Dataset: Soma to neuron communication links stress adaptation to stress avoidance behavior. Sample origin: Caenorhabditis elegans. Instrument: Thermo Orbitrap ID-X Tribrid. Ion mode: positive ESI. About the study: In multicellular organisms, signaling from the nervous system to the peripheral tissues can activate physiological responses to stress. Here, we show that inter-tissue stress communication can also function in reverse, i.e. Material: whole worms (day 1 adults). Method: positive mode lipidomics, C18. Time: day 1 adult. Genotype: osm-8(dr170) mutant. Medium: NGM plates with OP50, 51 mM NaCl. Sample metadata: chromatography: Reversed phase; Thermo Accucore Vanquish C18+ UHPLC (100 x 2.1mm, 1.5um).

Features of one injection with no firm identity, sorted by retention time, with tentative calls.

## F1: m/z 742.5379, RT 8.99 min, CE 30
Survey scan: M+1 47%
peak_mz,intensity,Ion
86.0961,2,
184.0518,3,
184.0731,100,C5H15NO4P+
Call: Best ion formula, uncertain: C41H77NO8P+.

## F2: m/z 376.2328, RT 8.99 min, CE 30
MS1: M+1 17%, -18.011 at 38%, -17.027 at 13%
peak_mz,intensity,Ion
59.0606,43,
88.1121,100,C5H14N+
97.0649,51,C6H9O+
101.0591,51,C5H9O2+
185.2203,35,
268.1881,35,
322.9728,37,
Call: Best ion formula, uncertain: C18H34NO7+. A better scan would help confirm this.

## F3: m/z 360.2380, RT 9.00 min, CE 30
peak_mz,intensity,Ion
88.1120,100,C5H14N+
99.0443,33,C5H7O2+
171.8909,26,
352.6975,25,
Call: Best ion formula, uncertain: C18H34NO6+. The spectrum may be mixed.

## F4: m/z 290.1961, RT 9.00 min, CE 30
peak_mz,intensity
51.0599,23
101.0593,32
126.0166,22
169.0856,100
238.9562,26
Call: Best ion formula, uncertain: C14H28NO5+. A better scan would help confirm this. Much of the strong signal is not assigned to this ion. The spectrum may be mixed.

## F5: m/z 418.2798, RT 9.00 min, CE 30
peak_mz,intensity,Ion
74.0964,93,C4H12N+
88.1118,100,C5H14N+
90.9233,42,
305.6891,50,
Call: Best ion formula, uncertain: C21H40NO7+. A better scan would help confirm this. The spectrum may be mixed.

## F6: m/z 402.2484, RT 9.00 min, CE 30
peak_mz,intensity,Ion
74.0964,51,C4H12N+
88.1122,100,C5H14N+
102.1278,60,C6H16N+
109.1002,28,C8H13+
270.0541,27,
Call: Best ion formula, uncertain: C20H36NO7+. The spectrum may be mixed.

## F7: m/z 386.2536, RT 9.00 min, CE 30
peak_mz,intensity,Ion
74.0966,19,C4H12N+
88.1120,100,C5H14N+
97.0649,28,C6H9O+
102.1280,27,C6H16N+
109.0650,33,C7H9O+
205.8846,19,
362.4114,17,
Call: Ion formula C20H36NO6+; adduct and structure open. A better scan would help confirm this. The spectrum may be mixed.

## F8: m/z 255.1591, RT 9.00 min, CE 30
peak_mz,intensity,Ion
77.1095,73,
111.0442,99,C6H7O2+ (loss of C8H16O2)
123.0805,100,C8H11O+ (loss of C6H12O3)
195.1384,85,C12H19O2+ (loss of C2H4O2)
237.0822,82,
Call: Best ion formula, uncertain: C14H23O4+. The spectrum may be mixed.

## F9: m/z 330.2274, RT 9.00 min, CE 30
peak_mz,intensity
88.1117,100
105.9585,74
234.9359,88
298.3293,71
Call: Best ion formula, uncertain: C17H32NO5+. Much of the strong signal is not assigned to this ion. The spectrum may be mixed.

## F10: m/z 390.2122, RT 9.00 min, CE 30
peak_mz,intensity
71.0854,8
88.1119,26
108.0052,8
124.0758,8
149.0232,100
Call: Fragments with one fitting formula: 124.0758 C7H10NO+, 88.1119 C5H14N+, 71.0854 C5H11+. The spectrum may be mixed.

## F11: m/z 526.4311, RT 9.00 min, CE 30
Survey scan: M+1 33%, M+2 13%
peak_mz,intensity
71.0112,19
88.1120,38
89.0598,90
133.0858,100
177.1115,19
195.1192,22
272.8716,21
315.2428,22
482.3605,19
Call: Ion formula C27H60NO8+; adduct and structure open. Likely class: Organooxygen compounds. A better scan would help confirm this.

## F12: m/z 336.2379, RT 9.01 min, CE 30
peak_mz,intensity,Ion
97.0644,83,C6H9O+
101.0593,100,C5H9O2+
115.0752,64,C6H11O2+
115.9672,54,
147.9693,60,
248.8268,61,
268.1999,61,
Call: Best ion formula, uncertain: C16H34NO6+. The spectrum may be mixed.

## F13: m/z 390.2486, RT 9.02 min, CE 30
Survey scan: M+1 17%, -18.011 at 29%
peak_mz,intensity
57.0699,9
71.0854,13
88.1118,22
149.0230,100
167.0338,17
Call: Fragments with one fitting formula: 88.1118 C5H14N+, 71.0854 C5H11+, 57.0699 C4H9+.

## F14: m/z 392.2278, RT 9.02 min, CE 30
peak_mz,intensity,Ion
57.0698,10,C4H9+
71.0856,17,C5H11+
88.1120,14,
97.0648,7,C6H9O+
99.0440,5,C5H7O2+
109.0652,4,C7H9O+
113.0590,9,C6H9O2+
125.0975,4,
130.8766,5,
141.8313,4,
149.0231,100,C8H5O3+
149.1896,4,
150.0262,43,
153.8393,4,
167.0337,7,C8H7O4+
245.9374,4,
Call: Best ion formula, uncertain: C18H34NO8+. This spectrum alone may not be enough to confirm it. The spectrum may be mixed.

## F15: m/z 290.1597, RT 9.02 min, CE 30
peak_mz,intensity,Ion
118.9382,27,
127.0750,37,C7H11O2+ (loss of C6H13NO4)
169.0860,100,C9H13O3+ (loss of C4H11NO3)
169.9914,25,
227.1286,38,
Call: Best ion formula, uncertain: C13H24NO6+. The spectrum may be mixed.
Structure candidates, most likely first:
diethyl 2-[(2S)-4-methyl-1-nitropentan-2-yl]propanedioate, CCOC(=O)C(C(=O)OCC)C(CC(C)C)C[N+](=O)[O-] as [M+H]+ (0.26)
5-methoxycarbonyl-7-(2-methylprop-2-enoyloxy)heptanoic acid, C=C(C)C(=O)OCCC(CCCC(=O)O)C(=O)OC as [M+NH4]+ (0.04)
none of these (0.70)

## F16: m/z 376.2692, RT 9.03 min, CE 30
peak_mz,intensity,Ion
88.1120,100,C5H14N+
97.0648,40,C6H9O+
189.0012,28,
268.3365,26,
Call: Best ion formula, uncertain: C19H38NO6+. A better scan would help confirm this. The spectrum may be mixed.

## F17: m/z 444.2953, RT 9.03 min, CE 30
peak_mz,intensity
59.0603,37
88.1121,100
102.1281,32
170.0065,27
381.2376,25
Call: Fragments with one fitting formula: 88.1121 C5H14N+, 59.0603 C2H7N2+. The spectrum may be mixed.

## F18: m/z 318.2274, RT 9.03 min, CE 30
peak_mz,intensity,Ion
97.0647,100,C6H9O+
99.0439,85,C5H7O2+
101.0603,52,C5H9O2+
117.1126,33,
Call: Best ion formula, uncertain: C16H32NO5+. The spectrum may be mixed.

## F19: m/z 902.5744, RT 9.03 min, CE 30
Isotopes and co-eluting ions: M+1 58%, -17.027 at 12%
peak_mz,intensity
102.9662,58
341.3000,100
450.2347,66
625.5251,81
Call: Best ion formula, uncertain: C47H85NO13P+.

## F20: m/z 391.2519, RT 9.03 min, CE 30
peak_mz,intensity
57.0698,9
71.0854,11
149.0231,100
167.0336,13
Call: Candidate ion formulas, none certain: C20H39O5S+ (score 0.67, explains 95%). If right, neutral C20H38O5S, [M+H]+. Assuming C20H39O5S+: fragments: 71.0854 C5H11+, 57.0698 C4H9+. The spectrum may be mixed.

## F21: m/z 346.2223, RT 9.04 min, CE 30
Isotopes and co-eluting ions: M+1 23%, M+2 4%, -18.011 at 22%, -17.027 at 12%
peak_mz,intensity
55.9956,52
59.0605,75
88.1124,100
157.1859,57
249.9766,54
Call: Best ion formula, uncertain: C17H32NO6+. A better scan would help confirm this. Much of the strong signal is not assigned to this ion.

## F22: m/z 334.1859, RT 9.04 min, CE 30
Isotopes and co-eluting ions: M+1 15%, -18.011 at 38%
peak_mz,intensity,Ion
97.0646,79,C6H9O+
101.0593,75,C5H9O2+
109.0641,46,C7H9O+
113.0596,100,C6H9O2+
115.0751,67,C6H11O2+
117.0369,42,
127.0756,50,C7H11O2+
131.0699,59,C6H11O3+
183.8809,47,
298.6738,45,
Call: Likely formula C15H24O7 ([M+NH4]+, ion C15H28NO7+).

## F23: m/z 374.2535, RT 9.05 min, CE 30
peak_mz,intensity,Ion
59.0600,27,
74.0965,63,C4H12N+
88.1120,100,C5H14N+
148.8161,26,
217.9786,28,
Call: Best ion formula, uncertain: C19H36NO6+. A better scan would help confirm this. The spectrum may be mixed.

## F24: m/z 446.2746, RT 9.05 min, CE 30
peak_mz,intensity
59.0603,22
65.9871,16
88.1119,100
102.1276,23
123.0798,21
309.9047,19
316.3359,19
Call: Fragments with one fitting formula: 123.0798 C8H11O+, 102.1276 C6H16N+, 88.1119 C5H14N+, 59.0603 C2H7N2+. The spectrum may be mixed.

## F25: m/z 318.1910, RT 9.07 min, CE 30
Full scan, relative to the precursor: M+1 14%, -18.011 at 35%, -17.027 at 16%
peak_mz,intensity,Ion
87.0145,39,
97.0650,73,C6H9O+
99.0439,100,C5H7O2+
101.0600,43,C5H9O2+
113.0602,41,C6H9O2+
157.0858,65,C8H13O3+ (loss of C7H15NO3)
Call: Likely formula C15H24O6 ([M+NH4]+, ion C15H28NO6+).
